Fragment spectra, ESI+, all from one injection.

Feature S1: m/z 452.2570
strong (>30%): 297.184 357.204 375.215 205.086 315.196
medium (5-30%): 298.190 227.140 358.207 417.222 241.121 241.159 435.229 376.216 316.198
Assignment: C24H38NO7+; most likely C24H34O7 as [M+NH4]+. No structure assigned. Confidence 0.75. Eluted at 14.5 min.
Peak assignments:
417.222 C24H33O6+
375.215 C22H31O5+
357.204 C22H29O4+
315.196 C20H27O3+
241.159 C17H21O+
241.121 C16H17O2+
227.140 C16H19O+
205.086 C12H13O3+

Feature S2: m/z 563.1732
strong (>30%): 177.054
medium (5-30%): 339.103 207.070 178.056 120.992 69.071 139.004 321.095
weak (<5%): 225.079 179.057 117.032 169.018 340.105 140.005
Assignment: C27H31O13+; most likely C27H30O13 as [M+H]+. No structure assigned. Confidence 0.84. Eluted at 5.9 min.
Peak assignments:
339.103 C16H19O8+
321.095 C16H17O7+
177.054 C10H9O3+
69.071 C5H9+
Candidates, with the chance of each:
COC(=O)C1=COC(OC2OC(COC(=O)C=Cc3ccc(O)c(OC)c3)C(O)C(O)C2O)C2C(CO)=CC(O)C12 as [M+H-H2O]+: 14%
COc1cc(C=CC(=O)OCC2OC(Oc3c(OC)cc(C=CC(=O)O)cc3OC)C(O)C(O)C2O)ccc1O as [M+H]+ (in silico): 3%
none of these: 83%

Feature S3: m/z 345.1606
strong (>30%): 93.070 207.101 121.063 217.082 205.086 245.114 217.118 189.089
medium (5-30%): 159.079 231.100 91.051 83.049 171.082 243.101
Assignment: Probably not a sample metabolite as such: calcium adduct ion, CaC15H29O6+. Confidence 0.54. Eluted at 11.9 min.

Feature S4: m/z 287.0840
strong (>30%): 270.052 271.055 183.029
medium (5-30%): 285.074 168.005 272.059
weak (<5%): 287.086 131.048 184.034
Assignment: Reads as metal adduct ion. Confidence 0.58. Eluted at 12.0 min.

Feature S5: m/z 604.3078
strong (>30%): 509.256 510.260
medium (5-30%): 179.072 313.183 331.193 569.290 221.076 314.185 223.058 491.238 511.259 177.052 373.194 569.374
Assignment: Tentative composition C32H46NO10+. Confidence 0.56. Eluted at 16.2 min.
Peak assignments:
509.256 C30H37O7+
491.238 C30H35O6+
223.058 C11H11O5+
177.052 C10H9O3+

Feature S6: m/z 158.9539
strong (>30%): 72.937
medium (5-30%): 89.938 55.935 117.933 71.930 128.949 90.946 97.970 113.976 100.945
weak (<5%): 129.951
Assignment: Reads as inorganic or metal-containing ion. Confidence 0.80. Eluted at 27.8 min.

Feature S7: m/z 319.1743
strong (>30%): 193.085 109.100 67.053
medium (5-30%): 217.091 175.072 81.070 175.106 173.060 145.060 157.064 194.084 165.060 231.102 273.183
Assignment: Probably not a sample metabolite as such: calcium adduct ion, CaC15H32O2Cl+. Confidence 0.53. Eluted at 10.9 min.

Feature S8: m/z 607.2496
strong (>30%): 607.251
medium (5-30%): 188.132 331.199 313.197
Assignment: Tentative composition C32H40NaO10+. A better scan would help confirm this. Eluted at 19.1 min.

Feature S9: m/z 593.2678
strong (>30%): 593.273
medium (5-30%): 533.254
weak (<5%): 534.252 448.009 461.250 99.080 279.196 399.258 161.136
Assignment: Tentative composition C32H42NaO9+. A better scan would help confirm this. Confidence 0.78. Eluted at 21.6 min.
Peak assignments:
593.273 C32H42NaO9+ precursor
279.196 C17H27O3+
99.080 C6H11O+

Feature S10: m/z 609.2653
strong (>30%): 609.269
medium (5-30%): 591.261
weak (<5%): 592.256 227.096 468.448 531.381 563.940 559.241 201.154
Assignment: Tentative composition C32H42NaO10+. A better scan would help confirm this. Eluted at 20.1 min.

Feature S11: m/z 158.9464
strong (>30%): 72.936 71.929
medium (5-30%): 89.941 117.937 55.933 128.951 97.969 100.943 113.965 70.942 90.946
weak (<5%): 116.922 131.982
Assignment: Reads as inorganic or metal-containing ion. Confidence 0.80. Eluted at 27.8 min.

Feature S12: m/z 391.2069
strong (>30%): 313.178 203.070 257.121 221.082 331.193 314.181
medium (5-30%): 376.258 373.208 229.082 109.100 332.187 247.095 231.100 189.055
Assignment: Reads as metal adduct ion. Confidence 0.53. Eluted at 16.5 min.

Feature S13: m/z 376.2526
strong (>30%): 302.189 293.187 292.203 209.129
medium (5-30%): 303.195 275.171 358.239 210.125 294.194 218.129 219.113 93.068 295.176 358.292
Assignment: Tentative composition C21H34N3O3+. Confidence 0.63. Eluted at 12.8 min.
Peak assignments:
303.195 C19H27O3+
302.189 C17H24N3O2+
294.194 C19H24N3+
219.113 C12H15N2O2+
218.129 C12H16N3O+
210.125 C10H16N3O2+
209.129 C11H17N2O2+
93.068 C7H9+
Candidates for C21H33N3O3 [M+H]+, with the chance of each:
CC(C)(C)C(=O)Nc1cc(NC(=O)C(C)(C)C)cc(NC(=O)C(C)(C)C)c1: 43%
CC(C)CC(=O)Nc1cc(NC(=O)C(C)(C)C)cc(NC(=O)C(C)(C)C)c1: 4%
none of these: 53%

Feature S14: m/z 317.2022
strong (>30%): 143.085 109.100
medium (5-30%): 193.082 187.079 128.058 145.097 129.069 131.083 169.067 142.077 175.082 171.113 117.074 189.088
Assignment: Tentative composition C22H25N2+. Confidence 0.77. Eluted at 10.2 min.
Peak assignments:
143.085 C11H11+
131.083 C10H11+
129.069 C10H9+
109.100 C8H13+

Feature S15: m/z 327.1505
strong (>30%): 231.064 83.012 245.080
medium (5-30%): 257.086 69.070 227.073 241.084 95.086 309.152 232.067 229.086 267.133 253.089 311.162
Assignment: Reads as metal adduct ion. Confidence 0.57. Eluted at 14.4 min.

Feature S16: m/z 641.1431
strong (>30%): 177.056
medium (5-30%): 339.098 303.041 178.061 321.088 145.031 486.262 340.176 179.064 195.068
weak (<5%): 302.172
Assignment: C31H29O15+; most likely C31H28O15 as [M+H]+. No structure assigned. A better scan would help confirm this. Confidence 0.88. Eluted at 7.8 min.
Peak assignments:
339.098 C23H15O3+
321.088 C23H13O2+
177.056 C10H9O3+
Candidates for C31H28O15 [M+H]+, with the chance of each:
Quercetin-3-O-(6"-feruloyl)-.beta.-galactopyranoside, COc1cc(C=CC(=O)OCC2OC(Oc3c(-c4ccc(O)c(O)c4)oc4cc(O)cc(O)c4c3=O)C(O)C(O)C2O)ccc1O: 20%
COc1ccc(C=CC(=O)OCC2OC(Oc3c(-c4ccc(O)c(O)c4)oc4cc(O)cc(O)c4c3=O)C(O)C(O)C2O)cc1O (in silico): 14%
none of these: 66%

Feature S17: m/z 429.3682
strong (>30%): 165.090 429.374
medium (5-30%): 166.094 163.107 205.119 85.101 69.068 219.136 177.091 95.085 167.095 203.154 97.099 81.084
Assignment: Composition C29H49O2+; not identified further. A better scan would help confirm this. Confidence 0.94. Eluted at 25.6 min.
Peak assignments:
429.374 C29H49O2+ precursor
219.136 C14H19O2+
177.091 C11H13O2+
165.090 C10H13O2+
95.085 C7H11+
85.101 C6H13+
69.068 C5H9+
Candidates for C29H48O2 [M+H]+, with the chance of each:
Cc1c(C)c2c(c(C)c1O)C=CC(C)(CCCC(C)CCCC(C)CCCC(C)C)O2: 22%
C=C(C)C(CCC(C)CCCC(C)C)CCC1(C)CCc2c(C)c(O)c(C)c(C)c2O1: 3%
none of these: 75%

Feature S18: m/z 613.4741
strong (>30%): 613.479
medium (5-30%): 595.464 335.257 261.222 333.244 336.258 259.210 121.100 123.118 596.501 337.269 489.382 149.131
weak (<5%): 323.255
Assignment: Composition C39H65O5+; not identified further. A better scan would help confirm this. Eluted at 23.5 min.

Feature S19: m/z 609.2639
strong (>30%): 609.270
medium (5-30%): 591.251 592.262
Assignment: Tentative composition C32H42NaO10+. A better scan would help confirm this. Confidence 0.78. Eluted at 20.6 min.
Peak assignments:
609.270 C32H42NaO10+ precursor
591.251 C32H40NaO9+

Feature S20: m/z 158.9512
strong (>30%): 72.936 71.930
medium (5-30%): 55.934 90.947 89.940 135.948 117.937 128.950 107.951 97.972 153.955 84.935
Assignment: Reads as inorganic or metal-containing ion. Confidence 0.80. Eluted at 27.9 min.

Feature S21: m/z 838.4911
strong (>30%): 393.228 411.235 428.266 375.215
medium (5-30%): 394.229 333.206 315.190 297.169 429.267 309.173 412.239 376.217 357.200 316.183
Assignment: Tentative composition C44H72NO14+. This ion alone may not settle the call. Confidence 0.80. Eluted at 13.2 min.
Peak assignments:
428.266 C22H38NO7+
393.228 C22H33O6+
333.206 C20H29O4+
297.169 C16H25O5+

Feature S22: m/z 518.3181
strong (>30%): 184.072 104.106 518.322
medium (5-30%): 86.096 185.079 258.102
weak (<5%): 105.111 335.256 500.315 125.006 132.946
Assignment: C26H49NO7P+; most likely C26H48NO7P as [M+H]+. No structure assigned. Confidence 0.89. Eluted at 14.3 min.
Peak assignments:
518.322 C26H49NO7P+ precursor
500.315 C26H47NO6P+
335.256 C21H35O3+
185.079 C9H13O4+
184.072 C5H15NO4P+
104.106 C5H14NO+
86.096 C5H12N+

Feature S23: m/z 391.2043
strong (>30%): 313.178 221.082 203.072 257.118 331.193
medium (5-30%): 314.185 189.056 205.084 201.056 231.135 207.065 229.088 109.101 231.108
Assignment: Reads as metal adduct ion. Confidence 0.53. Eluted at 12.7 min.

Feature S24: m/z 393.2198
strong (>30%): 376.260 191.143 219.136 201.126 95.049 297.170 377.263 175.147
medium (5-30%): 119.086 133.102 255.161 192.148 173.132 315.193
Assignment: Tentative composition C29H29O+. Possibly formed in the source. Much of the strong signal is not assigned to this ion. Eluted at 13.2 min.

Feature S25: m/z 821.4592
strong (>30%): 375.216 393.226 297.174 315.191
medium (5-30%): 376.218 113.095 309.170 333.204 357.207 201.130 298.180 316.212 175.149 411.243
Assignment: Tentative composition C44H69O14+. Confidence 0.84. Eluted at 13.2 min.
Peak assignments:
393.226 C22H33O6+
375.216 C22H31O5+
357.207 C22H29O4+
333.204 C20H29O4+
309.170 C17H25O5+
175.149 C13H19+
113.095 C7H13O+

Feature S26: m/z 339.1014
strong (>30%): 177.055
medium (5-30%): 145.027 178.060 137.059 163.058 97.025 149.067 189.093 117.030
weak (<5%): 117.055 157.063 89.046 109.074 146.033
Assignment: Tentative composition C16H19O8+. Confidence 0.79. Eluted at 7.7 min.
Peak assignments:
189.093 C12H13O2+
177.055 C10H9O3+
157.063 C11H9O+
145.027 C9H5O2+
137.059 C8H9O2+
117.055 C5H9O3+

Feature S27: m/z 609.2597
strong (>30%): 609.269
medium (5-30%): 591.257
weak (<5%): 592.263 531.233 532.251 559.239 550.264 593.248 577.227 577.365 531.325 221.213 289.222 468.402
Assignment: Tentative composition C32H42NaO10+. A better scan would help confirm this. Confidence 0.61. Eluted at 20.7 min.
Peak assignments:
609.269 C32H42NaO10+ precursor
591.257 C32H40NaO9+

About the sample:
Sample origin: Eremophila scaberula
Acquired on: micrOTOF-Q II
Phylogenetic clade: h14
Setting: southwestern temperate
Material: leaf extract
Data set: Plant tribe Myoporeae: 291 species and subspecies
